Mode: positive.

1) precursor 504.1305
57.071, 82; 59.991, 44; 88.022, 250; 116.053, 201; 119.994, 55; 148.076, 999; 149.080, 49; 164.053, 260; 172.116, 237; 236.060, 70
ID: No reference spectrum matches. Candidate ion formulas, none certain: C22H27NNaO9S+ (73% of fragment height). Small ions: 148.076 C9H10NO+. Retention 1977 s.

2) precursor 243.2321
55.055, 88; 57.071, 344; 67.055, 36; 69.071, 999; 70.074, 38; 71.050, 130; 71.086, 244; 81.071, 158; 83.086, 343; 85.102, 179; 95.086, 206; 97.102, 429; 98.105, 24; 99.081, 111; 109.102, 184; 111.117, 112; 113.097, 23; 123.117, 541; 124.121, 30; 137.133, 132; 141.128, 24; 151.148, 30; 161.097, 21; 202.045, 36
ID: Ion C15H31O2+, likely [M+H]+ of C15H30O2; structure open. Retention 1838 s.
Assigned peaks: 55.055 = C4H7+ (C11H24O2 lost); 57.071 = C4H9+ (C11H22O2 lost); 69.071 = C5H9+ (C10H22O2 lost); 71.050 = C4H7O+ (C11H24O lost); 71.086 = C5H11+ (C10H20O2 lost); 81.071 = C6H9+ (C9H22O2 lost); 83.086 = C6H11+ (C9H20O2 lost); 85.102 = C6H13+ (C9H18O2 lost); 95.086 = C7H11+ (C8H20O2 lost); 97.102 = C7H13+ (C8H18O2 lost); 99.081 = C6H11O+ (C9H20O lost); 109.102 = C8H13+ (C7H18O2 lost); 111.117 = C8H15+ (C7H16O2 lost); 123.117 = C9H15+ (C6H16O2 lost)

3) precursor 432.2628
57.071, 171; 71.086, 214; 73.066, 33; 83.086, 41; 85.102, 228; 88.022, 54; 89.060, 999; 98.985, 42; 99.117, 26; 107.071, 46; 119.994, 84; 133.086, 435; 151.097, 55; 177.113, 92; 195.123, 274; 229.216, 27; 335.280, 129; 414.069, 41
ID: [M+NH4]+ of C18H38O8S; a weak lead is CCCCCCCCCCOCCOCCOCCOCCOS(=O)(=O)O or something close to it. Retention 1463 s.
Assigned peaks: 57.071 = C4H9+; 71.086 = C5H11+; 83.086 = C6H11+; 85.102 = C6H13+; 89.060 = C4H9O2+; 107.071 = C4H11O3+; 133.086 = C6H13O3+; 151.097 = C6H15O4+; 177.113 = C8H17O4+; 195.123 = C8H19O5+
Candidates for C18H38O8S [M+NH4]+, with the chance of each: CCCCCCCCCCOCCOCCOCCOCCOS(=O)(=O)O 0.67; none of these 0.33

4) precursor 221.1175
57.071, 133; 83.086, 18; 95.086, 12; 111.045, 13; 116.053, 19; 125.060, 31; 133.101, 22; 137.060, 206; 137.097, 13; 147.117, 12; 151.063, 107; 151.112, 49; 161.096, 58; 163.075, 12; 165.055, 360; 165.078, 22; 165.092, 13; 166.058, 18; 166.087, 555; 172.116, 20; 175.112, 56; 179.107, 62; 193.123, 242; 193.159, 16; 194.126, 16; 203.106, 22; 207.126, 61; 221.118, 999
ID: Ion formula C13H17O3+; adduct and structure open. Retention 1692 s.
Assigned peaks: 57.071 = C4H9+ (C9H8O3 lost); 125.060 = C7H9O2+ (C6H8O lost); 133.101 = C10H13+ (C3H4O3 lost); 137.060 = C8H9O2+ (C5H8O lost); 151.112 = C10H15O+ (C3H2O2 lost); 161.096 = C11H13O+ (C2H4O2 lost); 165.055 = C9H9O3+ (C4H8 lost); 175.112 = C12H15O+ (CH2O2 lost); 179.107 = C11H15O2+ (C2H2O lost); 193.123 = C12H17O2+ (CO lost); 221.118 = C13H17O3+ precursor

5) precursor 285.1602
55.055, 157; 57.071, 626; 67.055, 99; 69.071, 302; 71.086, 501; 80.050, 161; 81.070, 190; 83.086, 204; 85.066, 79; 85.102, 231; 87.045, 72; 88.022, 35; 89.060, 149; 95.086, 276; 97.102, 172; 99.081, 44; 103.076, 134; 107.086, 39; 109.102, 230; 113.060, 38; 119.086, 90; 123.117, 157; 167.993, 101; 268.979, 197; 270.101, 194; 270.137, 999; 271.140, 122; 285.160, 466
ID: Ion formula C17H21N2O2+; adduct and structure open. This scan alone may not settle the call. Retention 2152 s.
Assigned peaks: 55.055 = C4H7+; 57.071 = C4H9+; 67.055 = C5H7+; 69.071 = C5H9+; 71.086 = C5H11+; 80.050 = C5H6N+; 81.070 = C6H9+; 83.086 = C6H11+; 85.066 = C5H9O+; 85.102 = C6H13+; 87.045 = C4H7O2+ (C13H14N2 lost); 95.086 = C7H11+ (C10H10N2O2 lost); 97.102 = C7H13+ (C10H8N2O2 lost); 99.081 = C6H11O+ (C11H10N2O lost); 103.076 = C5H11O2+ (C12H10N2 lost); 109.102 = C8H13+ (C9H8N2O2 lost); 119.086 = C9H11+ (C8H10N2O2 lost); 123.117 = C9H15+ (C8H6N2O2 lost); 285.160 = C17H21N2O2+ precursor

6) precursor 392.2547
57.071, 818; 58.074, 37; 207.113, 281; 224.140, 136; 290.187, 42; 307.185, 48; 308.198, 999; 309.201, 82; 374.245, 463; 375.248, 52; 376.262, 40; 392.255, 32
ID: Ion C21H34N3O4+, likely [M+H]+ of C21H33N3O4; structure open. Retention 1520 s.
Assigned peaks: 57.071 = C4H9+; 207.113 = C11H15N2O2+ (C10H19NO2 lost); 224.140 = C11H18N3O2+ (C10H16O2 lost); 308.198 = C16H26N3O3+ (C5H8O lost); 374.245 = C21H32N3O3+ (H2O lost); 392.255 = C21H34N3O4+ precursor
Candidates for C21H33N3O4 [M+H]+, with the chance of each: CC(C)(C)C(=O)Nc1cc(NC(=O)C(C)(C)C)c(O)c(NC(=O)C(C)(C)C)c1 (in silico) 0.19; none of these 0.81

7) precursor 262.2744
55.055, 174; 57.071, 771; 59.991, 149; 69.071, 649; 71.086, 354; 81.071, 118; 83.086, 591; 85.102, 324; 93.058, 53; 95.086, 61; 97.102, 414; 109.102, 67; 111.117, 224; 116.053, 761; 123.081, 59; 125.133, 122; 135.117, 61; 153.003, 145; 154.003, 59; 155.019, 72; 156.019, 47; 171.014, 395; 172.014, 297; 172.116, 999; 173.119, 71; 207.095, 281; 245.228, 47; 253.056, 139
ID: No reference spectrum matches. No confident formula. Retention 1895 s.

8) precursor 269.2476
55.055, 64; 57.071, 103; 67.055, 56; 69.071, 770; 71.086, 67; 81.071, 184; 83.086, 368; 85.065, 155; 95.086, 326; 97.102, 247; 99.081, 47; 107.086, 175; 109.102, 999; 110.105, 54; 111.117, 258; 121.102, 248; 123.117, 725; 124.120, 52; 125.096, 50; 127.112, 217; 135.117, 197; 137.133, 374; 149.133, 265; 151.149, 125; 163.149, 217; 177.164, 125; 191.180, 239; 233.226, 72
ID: Ion C17H33O2+, likely [M+H]+ of C17H32O2; structure open. Retention 1837 s.
Assigned peaks: 55.055 = C4H7+; 57.071 = C4H9+; 67.055 = C5H7+; 69.071 = C5H9+; 71.086 = C5H11+ (C12H22O2 lost); 81.071 = C6H9+ (C11H24O2 lost); 83.086 = C6H11+ (C11H22O2 lost); 85.065 = C5H9O+ (C12H24O lost); 95.086 = C7H11+ (C10H22O2 lost); 97.102 = C7H13+ (C10H20O2 lost); 99.081 = C6H11O+ (C11H22O lost); 107.086 = C8H11+ (C9H22O2 lost); 109.102 = C8H13+ (C9H20O2 lost); 111.117 = C8H15+ (C9H18O2 lost); 121.102 = C9H13+ (C8H20O2 lost); 123.117 = C9H15+ (C8H18O2 lost); 125.096 = C8H13O+ (C9H20O lost); 127.112 = C8H15O+ (C9H18O lost); 135.117 = C10H15+ (C7H18O2 lost); 137.133 = C10H17+ (C7H16O2 lost); 151.149 = C11H19+ (C6H14O2 lost); 191.180 = C14H23+ (C3H10O2 lost)
Candidates for C17H32O2 [M+H]+, with the chance of each: CC(O)CC1C(C)(O)CCC2C(C)(C)CCCC21C 0.16; none of these 0.84

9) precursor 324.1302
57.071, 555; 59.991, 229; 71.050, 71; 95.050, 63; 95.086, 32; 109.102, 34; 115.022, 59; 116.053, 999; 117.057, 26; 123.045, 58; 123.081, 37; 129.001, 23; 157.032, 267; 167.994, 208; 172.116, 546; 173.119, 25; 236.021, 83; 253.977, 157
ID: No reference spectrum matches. No confident formula. Small ions: 123.045 C7H7O2+, 95.050 C6H7O+. Retention 1576 s.

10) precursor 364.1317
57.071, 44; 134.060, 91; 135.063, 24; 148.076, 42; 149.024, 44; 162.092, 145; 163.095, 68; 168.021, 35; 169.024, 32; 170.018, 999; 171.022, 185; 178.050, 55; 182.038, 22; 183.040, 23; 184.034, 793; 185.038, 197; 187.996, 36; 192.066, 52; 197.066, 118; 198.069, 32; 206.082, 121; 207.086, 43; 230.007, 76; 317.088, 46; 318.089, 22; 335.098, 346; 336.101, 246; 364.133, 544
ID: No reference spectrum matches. No confident formula. Losses from the precursor: C2H4 to 336.101. Small ions: 162.092 C10H12NO+, 134.060 C8H8NO+. Retention 1447 s.

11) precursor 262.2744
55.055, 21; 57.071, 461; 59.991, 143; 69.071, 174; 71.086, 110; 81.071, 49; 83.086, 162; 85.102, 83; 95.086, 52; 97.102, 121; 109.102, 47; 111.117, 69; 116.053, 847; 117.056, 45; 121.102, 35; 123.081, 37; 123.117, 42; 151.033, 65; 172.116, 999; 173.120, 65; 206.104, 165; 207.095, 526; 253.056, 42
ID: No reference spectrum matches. No confident formula. Retention 1868 s.

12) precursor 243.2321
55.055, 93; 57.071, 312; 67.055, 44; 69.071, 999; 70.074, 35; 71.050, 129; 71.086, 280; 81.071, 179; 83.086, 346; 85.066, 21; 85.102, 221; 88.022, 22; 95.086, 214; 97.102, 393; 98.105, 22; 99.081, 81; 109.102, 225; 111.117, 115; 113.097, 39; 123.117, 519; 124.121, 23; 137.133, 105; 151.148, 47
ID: Ion C15H31O2+, likely [M+H]+ of C15H30O2; structure open. Retention 1868 s.
Assigned peaks: 55.055 = C4H7+ (C11H24O2 lost); 57.071 = C4H9+ (C11H22O2 lost); 67.055 = C5H7+ (C10H24O2 lost); 69.071 = C5H9+ (C10H22O2 lost); 71.050 = C4H7O+ (C11H24O lost); 71.086 = C5H11+ (C10H20O2 lost); 81.071 = C6H9+ (C9H22O2 lost); 83.086 = C6H11+ (C9H20O2 lost); 85.102 = C6H13+ (C9H18O2 lost); 95.086 = C7H11+ (C8H20O2 lost); 97.102 = C7H13+ (C8H18O2 lost); 99.081 = C6H11O+ (C9H20O lost); 109.102 = C8H13+ (C7H18O2 lost); 111.117 = C8H15+ (C7H16O2 lost); 123.117 = C9H15+ (C6H16O2 lost)

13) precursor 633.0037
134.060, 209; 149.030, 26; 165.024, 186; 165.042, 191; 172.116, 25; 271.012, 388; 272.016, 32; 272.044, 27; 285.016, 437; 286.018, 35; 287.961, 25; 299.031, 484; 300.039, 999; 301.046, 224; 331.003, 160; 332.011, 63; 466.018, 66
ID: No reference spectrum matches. No confident formula. Small ions: 165.042 C6H5N4O2+, 134.060 C8H8NO+. Retention 2200 s.

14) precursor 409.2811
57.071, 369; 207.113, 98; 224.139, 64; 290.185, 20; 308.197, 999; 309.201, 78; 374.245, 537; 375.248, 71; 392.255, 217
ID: Best ion formula, uncertain: C21H37N4O4+. Retention 1522 s.

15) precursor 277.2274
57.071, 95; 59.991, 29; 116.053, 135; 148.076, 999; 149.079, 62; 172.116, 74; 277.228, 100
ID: Best ion formula, uncertain: C17H29N2O+. Retention 1615 s.
Assigned peaks: 57.071 = C4H9+; 148.076 = C9H10NO+ (C8H19N lost); 277.228 = C17H29N2O+ precursor

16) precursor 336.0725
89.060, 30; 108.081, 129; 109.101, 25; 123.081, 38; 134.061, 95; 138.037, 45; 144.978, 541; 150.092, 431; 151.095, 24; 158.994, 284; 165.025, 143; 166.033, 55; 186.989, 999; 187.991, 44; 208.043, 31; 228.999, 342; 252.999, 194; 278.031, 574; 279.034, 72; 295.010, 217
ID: Best ion formula, uncertain: C16H18NO3S2+. Retention 1495 s.
Assigned peaks: 108.081 = C7H10N+; 134.061 = C8H8NO+; 138.037 = C7H8NS+ (C9H10O3S lost); 144.978 = C5H5OS2+ (C11H13NO2 lost); 150.092 = C9H12NO+ (C7H6O2S2 lost); 158.994 = C6H7OS2+ (C10H11NO2 lost); 165.025 = C8H7NOS+•; 166.033 = C8H8NOS+ (C8H10O2S lost); 186.989 = C7H7O2S2+ (C9H11NO lost); 228.999 = C9H9O3S2+ (C7H9N lost); 252.999 = C11H9O3S2+ (C5H9N lost); 278.031 = C13H12NO2S2+ (C3H6O lost)

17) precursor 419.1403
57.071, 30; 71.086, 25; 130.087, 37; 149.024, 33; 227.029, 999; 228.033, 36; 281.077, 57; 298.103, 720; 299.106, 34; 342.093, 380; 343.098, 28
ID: Ion C16H21F6N2O4+, likely [M+NH4]+ of C16H17F6NO4; structure open. Retention 1776 s.

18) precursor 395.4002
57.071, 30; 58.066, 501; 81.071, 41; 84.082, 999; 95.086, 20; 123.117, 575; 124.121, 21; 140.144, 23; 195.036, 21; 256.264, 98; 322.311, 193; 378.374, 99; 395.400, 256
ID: [M+H]+ of C25H50N2O; a weak lead is N-(2,2,6,6-tetramethylpiperidin-4-yl)hexadecanamide, CCCCCCCCCCCCCCCC(=O)NC1CC(C)(C)NC(C)(C)C1 or something close to it. Likely class: Fatty Acyls. Retention 2134 s.
Assigned peaks: 58.066 = C3H8N+; 81.071 = C6H9+; 84.082 = C5H10N+; 123.117 = C9H15+; 256.264 = C16H34NO+ (C9H17N lost); 395.400 = C25H51N2O+ precursor
Candidates for C25H50N2O [M+H]+, with the chance of each: N-(2,2,6,6-tetramethylpiperidin-4-yl)hexadecanamide, CCCCCCCCCCCCCCCC(=O)NC1CC(C)(C)NC(C)(C)C1 0.59; none of these 0.41

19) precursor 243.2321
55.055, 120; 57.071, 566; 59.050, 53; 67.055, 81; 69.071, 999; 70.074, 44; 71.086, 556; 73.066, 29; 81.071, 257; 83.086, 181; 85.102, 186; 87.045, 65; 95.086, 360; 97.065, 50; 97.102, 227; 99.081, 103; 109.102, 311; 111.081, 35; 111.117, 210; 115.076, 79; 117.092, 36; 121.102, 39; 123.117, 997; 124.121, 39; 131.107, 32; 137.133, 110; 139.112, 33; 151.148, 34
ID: Ion C15H31O2+, likely [M+H]+ of C15H30O2; structure open. Retention 2224 s.
Assigned peaks: 55.055 = C4H7+ (C11H24O2 lost); 57.071 = C4H9+ (C11H22O2 lost); 59.050 = C3H7O+ (C12H24O lost); 67.055 = C5H7+ (C10H24O2 lost); 69.071 = C5H9+ (C10H22O2 lost); 71.086 = C5H11+ (C10H20O2 lost); 81.071 = C6H9+ (C9H22O2 lost); 83.086 = C6H11+ (C9H20O2 lost); 85.102 = C6H13+ (C9H18O2 lost); 87.045 = C4H7O2+ (C11H24 lost); 95.086 = C7H11+ (C8H20O2 lost); 97.065 = C6H9O+ (C9H22O lost); 97.102 = C7H13+ (C8H18O2 lost); 99.081 = C6H11O+ (C9H20O lost); 109.102 = C8H13+ (C7H18O2 lost); 111.117 = C8H15+ (C7H16O2 lost); 115.076 = C6H11O2+ (C9H20 lost); 123.117 = C9H15+ (C6H16O2 lost)

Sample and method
Source given for the study: environmental samples
This injection: method: hydroxyl derivatization
Data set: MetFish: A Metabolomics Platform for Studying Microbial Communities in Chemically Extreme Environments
